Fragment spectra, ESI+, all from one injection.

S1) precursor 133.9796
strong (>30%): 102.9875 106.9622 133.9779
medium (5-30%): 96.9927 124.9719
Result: Reads as inorganic or metal-containing ion. A better scan would help confirm this. RT = 263 s

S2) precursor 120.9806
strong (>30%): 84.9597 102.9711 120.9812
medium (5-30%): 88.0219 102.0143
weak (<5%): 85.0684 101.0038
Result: Reads as inorganic or metal-containing ion. A better scan would help confirm this. RT = 273 s

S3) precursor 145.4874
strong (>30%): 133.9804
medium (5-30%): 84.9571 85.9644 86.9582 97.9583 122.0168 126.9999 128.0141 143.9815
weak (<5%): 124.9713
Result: Reads as inorganic or metal-containing ion. A better scan would help confirm this. RT = 274 s

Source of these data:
Mass spectrometer: maXis
Run type: blank
Method: C18 reverse phase, ESI positive, maXis
Dataset: Shiseido skin samples
